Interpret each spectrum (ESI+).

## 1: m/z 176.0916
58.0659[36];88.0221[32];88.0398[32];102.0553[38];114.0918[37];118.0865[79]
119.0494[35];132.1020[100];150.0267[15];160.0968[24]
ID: Precursor loses CO2 to 132.1020. Small ions: 160.0968 C7H14NO3+, 132.1020 C6H14NO2+, 118.0865 C5H12NO2+, 114.0918 C6H12NO+, 102.0553 C4H8NO2+, 88.0398 C3H6NO2+. Formula: undetermined. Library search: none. The spectrum may be mixed. It comes off at 9.6 min. CE 35.

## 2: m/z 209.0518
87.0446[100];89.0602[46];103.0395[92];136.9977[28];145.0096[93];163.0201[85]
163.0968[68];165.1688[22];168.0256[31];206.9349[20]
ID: Small ions: 103.0395 C4H7O3+, 89.0602 C4H9O2+, 87.0446 C4H7O2+. Possible markers: 89.0602 (polyethylene glycol unit). Formula: undetermined. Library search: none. The spectrum may be mixed. It comes off at 4.0 min. CE 35.

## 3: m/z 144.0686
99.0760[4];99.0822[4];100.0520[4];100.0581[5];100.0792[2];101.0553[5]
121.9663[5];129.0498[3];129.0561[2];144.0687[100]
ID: Precursor loses CO2 to 100.0792. Formula: undetermined. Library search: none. It comes off at 6.2 min. CE 35.

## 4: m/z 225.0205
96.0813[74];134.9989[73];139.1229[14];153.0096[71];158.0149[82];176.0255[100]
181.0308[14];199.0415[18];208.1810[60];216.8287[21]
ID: Precursor loses CO2 to 181.0308. Formula: undetermined. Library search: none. It comes off at 8.2 min. CE 35.

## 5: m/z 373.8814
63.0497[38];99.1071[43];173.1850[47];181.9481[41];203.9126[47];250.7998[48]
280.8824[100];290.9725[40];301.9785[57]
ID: Likely inorganic or metal-containing ion. It comes off at 9.5 min. CE 35.

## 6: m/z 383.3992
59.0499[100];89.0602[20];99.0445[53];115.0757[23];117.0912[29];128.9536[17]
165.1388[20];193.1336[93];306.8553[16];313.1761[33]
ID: Small ions: 165.1388 C10H17N2+, 117.0912 C6H13O2+, 115.0757 C6H11O2+, 99.0445 C5H7O2+, 89.0602 C4H9O2+. Possible markers: 89.0602 (polyethylene glycol unit). Formula: undetermined. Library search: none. It comes off at 1.6 min. CE 35.

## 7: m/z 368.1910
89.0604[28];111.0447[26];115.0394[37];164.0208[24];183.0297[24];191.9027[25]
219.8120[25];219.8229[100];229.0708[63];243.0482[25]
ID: Small ions: 115.0394 C5H7O3+, 111.0447 C6H7O2+, 89.0604 C4H9O2+. Possible markers: 89.0604 (polyethylene glycol unit). Formula: undetermined. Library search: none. It comes off at 2.3 min. CE 35.

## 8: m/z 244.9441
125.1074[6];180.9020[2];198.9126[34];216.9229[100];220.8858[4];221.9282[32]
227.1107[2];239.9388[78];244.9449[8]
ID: Likely inorganic or metal-containing ion. It comes off at 9.0 min. CE 35.

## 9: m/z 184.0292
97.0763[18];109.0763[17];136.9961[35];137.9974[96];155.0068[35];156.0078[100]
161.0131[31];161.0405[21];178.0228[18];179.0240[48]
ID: Likely iron adduct ion: FeC6H12N2O+. It comes off at 8.7 min. CE 35.

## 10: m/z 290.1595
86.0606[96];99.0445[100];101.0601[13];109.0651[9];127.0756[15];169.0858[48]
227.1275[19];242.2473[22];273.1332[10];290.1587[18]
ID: Best ion formula, uncertain: C13H24NO6+. It comes off at 1.7 min. CE 35.
Assigned peaks: m/z 290.1587 C13H24NO6+ precursor; m/z 273.1332 C13H21O6+ loss of NH3; m/z 227.1275 C12H19O4+ loss of CH5NO2; m/z 169.0858 C9H13O3+; m/z 127.0756 C7H11O2+; m/z 109.0651 C7H9O+; m/z 101.0601 C5H9O2+; m/z 99.0445 C5H7O2+; m/z 86.0606 C4H8NO+

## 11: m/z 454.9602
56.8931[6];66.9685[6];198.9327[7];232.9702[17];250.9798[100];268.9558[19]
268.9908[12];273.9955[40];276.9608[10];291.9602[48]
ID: Likely inorganic or metal-containing ion. It comes off at 12.2 min. CE 35.

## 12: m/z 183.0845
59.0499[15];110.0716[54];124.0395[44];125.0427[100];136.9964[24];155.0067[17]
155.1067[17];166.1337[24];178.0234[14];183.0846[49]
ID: The ion is C9H12NO3+. What was isolated is the M+1 isotope of that ion. The spectrum may be mixed. It comes off at 5.2 min. CE 35.

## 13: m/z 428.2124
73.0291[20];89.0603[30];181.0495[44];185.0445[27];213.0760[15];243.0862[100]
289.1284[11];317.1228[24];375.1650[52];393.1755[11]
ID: Best ion formula, uncertain: C17H34NO11+. It comes off at 1.7 min. CE 35.
Assigned peaks: m/z 393.1755 C17H29O10+ loss of H2O + NH3; m/z 375.1650 C17H27O9+ loss of 2 H2O + NH3; m/z 213.0760 C10H13O5+; m/z 185.0445 C8H9O5+; m/z 181.0495 C9H9O4+; m/z 89.0603 C4H9O2+; m/z 73.0291 C3H5O2+

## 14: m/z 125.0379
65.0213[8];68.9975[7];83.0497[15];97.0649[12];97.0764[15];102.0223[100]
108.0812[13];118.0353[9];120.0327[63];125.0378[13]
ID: Formula: undetermined. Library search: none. The spectrum may be mixed. It comes off at 2.1 min. CE 35.

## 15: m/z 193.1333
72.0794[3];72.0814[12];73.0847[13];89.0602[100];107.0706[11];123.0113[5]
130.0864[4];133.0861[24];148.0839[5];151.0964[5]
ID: Best ion formula, uncertain: C11H17N2O+. Another ion of the same compound would help confirm this. Some main peaks are unassigned, so the spectrum may be mixed. The spectrum may be mixed. It comes off at 2.9 min. CE 35.

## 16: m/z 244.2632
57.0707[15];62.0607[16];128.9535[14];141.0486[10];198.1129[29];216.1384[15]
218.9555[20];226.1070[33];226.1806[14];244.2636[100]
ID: Best ion formula, uncertain: C15H34NO+. This spectrum alone may not be enough to confirm it. The spectrum may be mixed. It comes off at 7.0 min. CE 35.

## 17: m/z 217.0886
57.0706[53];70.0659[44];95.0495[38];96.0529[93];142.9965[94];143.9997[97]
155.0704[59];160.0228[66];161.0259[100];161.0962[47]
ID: Precursor loses C4H8 to 161.0259. Small ions: 155.0704 C8H11O3+, 95.0495 C6H7O+. Formula: undetermined. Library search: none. It comes off at 8.7 min. CE 35.

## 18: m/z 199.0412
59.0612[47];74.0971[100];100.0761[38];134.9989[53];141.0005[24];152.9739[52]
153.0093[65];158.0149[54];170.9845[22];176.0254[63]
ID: Formula: undetermined. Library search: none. It comes off at 9.1 min. CE 35.

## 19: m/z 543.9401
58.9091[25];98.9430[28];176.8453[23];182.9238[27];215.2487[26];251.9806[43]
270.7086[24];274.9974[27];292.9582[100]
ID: Likely inorganic or metal-containing ion. It comes off at 11.6 min. CE 35.

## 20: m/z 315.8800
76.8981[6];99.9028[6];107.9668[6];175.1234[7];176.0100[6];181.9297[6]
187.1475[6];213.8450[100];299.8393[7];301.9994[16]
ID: Likely inorganic or metal-containing ion. It comes off at 11.0 min. CE 35.

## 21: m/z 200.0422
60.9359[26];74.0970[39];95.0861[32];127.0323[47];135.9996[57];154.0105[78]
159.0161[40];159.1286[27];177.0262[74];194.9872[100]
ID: Formula: undetermined. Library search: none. It comes off at 8.8 min. CE 35.

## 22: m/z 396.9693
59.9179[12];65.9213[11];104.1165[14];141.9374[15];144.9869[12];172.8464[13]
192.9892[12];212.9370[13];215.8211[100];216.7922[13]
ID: Likely inorganic or metal-containing ion. It comes off at 8.3 min. CE 35.

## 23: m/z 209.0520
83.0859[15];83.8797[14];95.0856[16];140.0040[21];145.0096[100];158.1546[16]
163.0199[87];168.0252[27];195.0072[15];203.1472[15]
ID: Formula: undetermined. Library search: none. It comes off at 6.9 min. CE 35.

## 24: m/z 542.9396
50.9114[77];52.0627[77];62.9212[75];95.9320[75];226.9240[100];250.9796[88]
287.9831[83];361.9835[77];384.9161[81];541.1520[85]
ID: Likely inorganic or metal-containing ion. It comes off at 8.6 min. CE 35.

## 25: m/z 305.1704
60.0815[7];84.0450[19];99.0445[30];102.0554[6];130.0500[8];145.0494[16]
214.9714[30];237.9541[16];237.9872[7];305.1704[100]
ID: Small ions: 130.0500 C5H8NO3+, 102.0554 C4H8NO2+, 99.0445 C5H7O2+, 84.0450 C4H6NO+. Possible markers: 84.0450 (glutamate or glutamine fragment). Formula: undetermined. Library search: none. It comes off at 12.1 min. CE 35.

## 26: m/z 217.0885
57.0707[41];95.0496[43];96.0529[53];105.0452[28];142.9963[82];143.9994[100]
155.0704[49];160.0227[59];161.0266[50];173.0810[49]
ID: Precursor loses C4H8 to 161.0266. Small ions: 155.0704 C8H11O3+, 95.0496 C6H7O+. Formula: undetermined. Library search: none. The spectrum may be mixed. It comes off at 7.6 min. CE 35.

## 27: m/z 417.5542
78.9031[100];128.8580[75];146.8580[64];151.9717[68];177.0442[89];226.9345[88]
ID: Likely inorganic or metal-containing ion. It comes off at 10.8 min. CE 35.

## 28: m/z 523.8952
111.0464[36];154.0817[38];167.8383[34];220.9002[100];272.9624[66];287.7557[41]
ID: Likely inorganic or metal-containing ion. It comes off at 8.2 min. CE 35.

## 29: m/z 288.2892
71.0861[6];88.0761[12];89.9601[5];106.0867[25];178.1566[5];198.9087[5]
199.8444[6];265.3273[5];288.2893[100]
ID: Formula candidates: C17H38NO2+ 0.64. Assuming C17H38NO2+: fragment formulas: 106.0867 C4H12NO2+, 88.0761 C4H10NO+, 71.0861 C5H11+. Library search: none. It comes off at 4.1 min. CE 35.

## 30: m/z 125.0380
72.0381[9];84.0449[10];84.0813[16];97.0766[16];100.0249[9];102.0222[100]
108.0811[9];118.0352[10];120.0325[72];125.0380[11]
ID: Formula: undetermined. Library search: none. It comes off at 0.4 min. CE 35.

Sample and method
Mass spectrometer: Q Exactive
Study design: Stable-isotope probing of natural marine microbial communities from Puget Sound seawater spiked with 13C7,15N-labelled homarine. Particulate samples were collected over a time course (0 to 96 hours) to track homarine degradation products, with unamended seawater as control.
Method: HILIC positive mode DDA
Material: marine particulate matter on filter
Time: 0 hours
Treatment: 13C7,15N-labelled homarine
Dose: 90 nM
Setting: Puget Sound seawater, 8 m depth, summer
Latitude and longitude as deposited: 48.15 N, 123.01 W
Dataset: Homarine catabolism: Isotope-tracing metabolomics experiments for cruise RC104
